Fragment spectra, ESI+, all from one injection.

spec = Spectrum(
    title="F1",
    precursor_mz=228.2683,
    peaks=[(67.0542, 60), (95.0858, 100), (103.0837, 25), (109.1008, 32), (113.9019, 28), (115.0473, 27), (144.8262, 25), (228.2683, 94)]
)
Composition C15H34N+; not identified further. The spectrum may be mixed. Observed at 192 s. Collision energy 50.

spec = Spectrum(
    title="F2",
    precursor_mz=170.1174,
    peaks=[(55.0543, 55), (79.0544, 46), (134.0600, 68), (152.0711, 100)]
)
Tentative composition C9H16NO2+. Observed at 192 s. Collision energy 50.

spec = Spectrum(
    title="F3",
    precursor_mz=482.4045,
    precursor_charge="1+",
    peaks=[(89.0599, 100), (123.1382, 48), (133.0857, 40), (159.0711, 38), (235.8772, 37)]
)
C25H56NO7+; most likely C25H52O7 as [M+NH4]+. No structure assigned. Likely class: Organooxygen compounds. This scan alone may not settle the call. Observed at 193 s. Collision energy 50.
Candidates for C25H52O7 [M+NH4]+, with the chance of each: CCCCCCCCCCCCCOCCOCCOCCOCCOCCOCCO, p=0.46 | CC(C)CCCCCCCCCCOCCOCCOCCOCCOCCOCCO, p=0.03 | other, p=0.51

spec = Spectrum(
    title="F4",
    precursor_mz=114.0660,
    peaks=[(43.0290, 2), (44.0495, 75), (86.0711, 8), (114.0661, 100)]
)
C4H8N3O+; most likely C4H7N3O as [M+H]+. No structure assigned. Observed at 193 s. Collision energy 50.
Candidates for C4H7N3O [M+H]+, with the chance of each: Creatinine, CN1CC(=O)NC1=N, p=0.37 | other, p=0.63
Fragment ions: 44.0495: C2H6N+ (C2H2N2O lost) | 86.0711: C3H8N3+ (CO lost) | 114.0661: C4H8N3O+ precursor

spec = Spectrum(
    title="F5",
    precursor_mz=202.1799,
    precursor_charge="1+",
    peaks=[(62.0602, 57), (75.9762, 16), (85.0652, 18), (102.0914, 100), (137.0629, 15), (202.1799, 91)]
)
[M+H]+ of C11H23NO2; best candidate, uncertain: 4-Hydroxy-1-(2-hydroxyethyl)-2,2,6,6-tetramethylpiperidine, CC1(C)CC(O)CC(C)(C)N1CCO. Observed at 193 s. Collision energy 50.
Candidates for C11H23NO2 [M+H]+, with the chance of each: 4-Hydroxy-1-(2-hydroxyethyl)-2,2,6,6-tetramethylpiperidine, CC1(C)CC(O)CC(C)(C)N1CCO, p=0.52 | other, p=0.48
Fragment ions: 62.0602: C2H8NO+ (C9H16O lost) | 85.0652: C5H9O+ (C6H15NO lost) | 102.0914: C5H12NO+ (C6H12O lost) | 202.1799: C11H24NO2+ precursor

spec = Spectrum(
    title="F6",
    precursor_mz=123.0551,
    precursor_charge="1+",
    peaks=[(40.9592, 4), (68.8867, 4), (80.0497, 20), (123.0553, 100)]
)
C6H7N2O+; most likely C6H6N2O as [M+H]+. No structure assigned. Observed at 193 s. Collision energy 50.
Candidates for C6H6N2O [M+H]+, with the chance of each: Nicotinamide, NC(=O)c1cccnc1, p=0.43 | Isonicotinamide, NC(=O)c1ccncc1, p=0.12 | 4H-pyrrolo[1,2-e][1,2,5]oxadiazine, C1=NOc2cccn2C1, p=0.06 | other, p=0.39
Fragment ions: 80.0497: C5H6N+ (HNCO lost) | 123.0553: C6H7N2O+ precursor

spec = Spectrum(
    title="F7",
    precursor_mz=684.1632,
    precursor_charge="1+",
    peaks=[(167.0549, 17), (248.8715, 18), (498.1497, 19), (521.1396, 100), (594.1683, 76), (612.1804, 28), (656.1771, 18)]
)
Likely siloxane background ion. This scan alone may not settle the call. Observed at 194 s. Collision energy 50.

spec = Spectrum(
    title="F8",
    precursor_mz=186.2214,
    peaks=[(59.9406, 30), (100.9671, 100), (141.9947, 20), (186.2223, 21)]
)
Tentative composition C12H28N+. Some main peaks are unassigned, so the spectrum may be mixed. The spectrum may be mixed. Observed at 194 s. Collision energy 50.

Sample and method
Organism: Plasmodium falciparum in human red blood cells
Instrument: Thermo Orbitrap Exploris 240
Run details: health: infected; dose: 41 µM; time: 8 h; material: red blood cells; strain: PfD7-GFP; chromatography: HILIC; Atlantis Premier BEH Z-HILIC (100 x 2.1mm, 1.7um)
Title: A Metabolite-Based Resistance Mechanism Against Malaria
